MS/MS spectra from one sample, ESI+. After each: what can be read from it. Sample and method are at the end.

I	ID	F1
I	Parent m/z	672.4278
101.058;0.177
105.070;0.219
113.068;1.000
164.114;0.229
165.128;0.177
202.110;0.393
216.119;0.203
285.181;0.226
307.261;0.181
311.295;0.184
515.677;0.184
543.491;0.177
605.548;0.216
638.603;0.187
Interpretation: Small ions: 165.128 C11H17O+, 105.070 C8H9+. The spectrum may be mixed. RT = 1.3 min Energy setting: 15.

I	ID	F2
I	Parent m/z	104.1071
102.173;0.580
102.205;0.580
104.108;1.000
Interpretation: Ion formula probably C5H14NO+. Possibly formed in the source. Much of the strong signal is not assigned to this ion. RT = 3.5 min Energy setting: 15.

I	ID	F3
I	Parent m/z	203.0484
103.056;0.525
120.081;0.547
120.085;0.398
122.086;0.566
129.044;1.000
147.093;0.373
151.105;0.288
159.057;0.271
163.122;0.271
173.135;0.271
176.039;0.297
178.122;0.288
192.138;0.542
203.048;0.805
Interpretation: Mass differences fit HCN to 176.039. RT = 6.2 min Energy setting: 15.

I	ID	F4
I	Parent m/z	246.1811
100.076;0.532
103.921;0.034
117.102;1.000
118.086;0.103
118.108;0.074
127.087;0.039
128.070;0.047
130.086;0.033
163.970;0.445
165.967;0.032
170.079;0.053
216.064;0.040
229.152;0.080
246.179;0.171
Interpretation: Ion formula probably C11H24N3O3+. This spectrum alone may not be enough to confirm it. RT = 8.1 min Energy setting: 15.
Possible structures for C11H24N3O3 [M]+ (probability): C[N+](C)(C)CC(=O)NCCCCC(N)C(=O)O (0.15); C[N+](C)(C)CC(=O)NC(CCCCN)C(=O)O (in silico) (0.04); none of these (0.81)

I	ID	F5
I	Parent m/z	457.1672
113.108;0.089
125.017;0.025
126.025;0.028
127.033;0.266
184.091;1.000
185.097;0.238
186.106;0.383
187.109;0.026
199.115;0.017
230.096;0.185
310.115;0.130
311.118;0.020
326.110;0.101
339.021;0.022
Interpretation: Small ions: 113.108 C6H13N2+. Candidate ion formulas, none certain: C18H29N6O4S2+, score 0.13. RT = 9.0 min Energy setting: 15.

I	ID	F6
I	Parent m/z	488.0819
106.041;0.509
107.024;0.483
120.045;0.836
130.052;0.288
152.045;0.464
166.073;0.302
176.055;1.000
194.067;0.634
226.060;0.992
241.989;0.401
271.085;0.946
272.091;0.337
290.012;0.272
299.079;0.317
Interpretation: Small ions: 152.045 C6H6N3O2+. RT = 10.8 min Energy setting: 15.

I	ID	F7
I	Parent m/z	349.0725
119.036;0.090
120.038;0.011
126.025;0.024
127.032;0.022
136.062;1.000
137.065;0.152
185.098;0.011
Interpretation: Tentatively adenosine 5'-monophosphate, Nc1ncnc2c1ncn2C1OC(COP(=O)(O)O)C(O)C1O (C10H14N5O7P, [M+H]+). What was isolated is the M+1 isotope of that ion. The spectrum may be mixed. RT = 11.4 min Energy setting: 15.

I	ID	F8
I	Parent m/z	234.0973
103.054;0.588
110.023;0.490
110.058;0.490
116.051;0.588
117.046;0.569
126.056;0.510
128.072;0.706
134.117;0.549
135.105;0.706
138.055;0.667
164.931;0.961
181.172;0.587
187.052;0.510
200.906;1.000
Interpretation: Small ions: 128.072 C6H10NO2+. RT = 11.4 min Energy setting: 15.

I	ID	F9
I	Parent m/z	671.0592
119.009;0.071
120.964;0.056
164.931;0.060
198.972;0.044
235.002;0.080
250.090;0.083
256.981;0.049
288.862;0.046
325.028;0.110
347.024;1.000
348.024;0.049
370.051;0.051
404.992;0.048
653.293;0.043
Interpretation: Ion formula probably C18H26N4NaO18P2+. RT = 11.4 min Energy setting: 15.

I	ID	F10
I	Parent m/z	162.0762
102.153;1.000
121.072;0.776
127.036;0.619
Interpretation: The ion is C6H12NO4+. Possibly formed in the source. Much of the strong signal is not assigned to this ion. RT = 12.7 min Energy setting: 15.

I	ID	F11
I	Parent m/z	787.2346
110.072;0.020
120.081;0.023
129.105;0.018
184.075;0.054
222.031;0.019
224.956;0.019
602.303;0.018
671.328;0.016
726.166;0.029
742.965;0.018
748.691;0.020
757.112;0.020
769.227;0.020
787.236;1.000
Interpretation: Mass differences fit H2O to 769.227. Small ions: 120.081 C8H10N+. The spectrum may be mixed. RT = 13.1 min Energy setting: 15.

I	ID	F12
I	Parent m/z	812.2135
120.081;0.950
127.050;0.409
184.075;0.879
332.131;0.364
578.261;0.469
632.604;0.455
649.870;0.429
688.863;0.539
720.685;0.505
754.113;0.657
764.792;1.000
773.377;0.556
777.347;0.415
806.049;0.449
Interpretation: Small ions: 127.050 C5H7N2O2+, 120.081 C8H10N+. The spectrum may be mixed. RT = 13.1 min Energy setting: 15.

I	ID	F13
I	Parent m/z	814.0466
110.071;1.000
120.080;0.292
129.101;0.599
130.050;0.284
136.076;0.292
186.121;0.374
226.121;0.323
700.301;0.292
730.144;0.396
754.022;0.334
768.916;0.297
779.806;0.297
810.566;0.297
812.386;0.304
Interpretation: Small ions: 136.076 C8H10NO+, 120.080 C8H10N+, 110.071 C5H8N3+. The spectrum may be mixed. RT = 13.5 min Energy setting: 15.

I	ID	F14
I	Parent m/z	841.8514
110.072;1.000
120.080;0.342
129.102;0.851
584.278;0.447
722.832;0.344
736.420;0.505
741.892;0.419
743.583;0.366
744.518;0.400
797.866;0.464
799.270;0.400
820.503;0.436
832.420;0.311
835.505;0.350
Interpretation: Mass differences fit CO2 to 797.866. The spectrum may be mixed. RT = 13.5 min Energy setting: 15.

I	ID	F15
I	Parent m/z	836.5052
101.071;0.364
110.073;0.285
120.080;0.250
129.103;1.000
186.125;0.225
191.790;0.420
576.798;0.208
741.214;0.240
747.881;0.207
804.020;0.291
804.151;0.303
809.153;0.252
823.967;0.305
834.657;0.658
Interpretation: Small ions: 129.103 C6H13N2O+, 101.071 C4H9N2O+. The spectrum may be mixed. RT = 13.5 min Energy setting: 15.

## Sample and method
Mass spectrometer: Waters SYNAPT G2-S
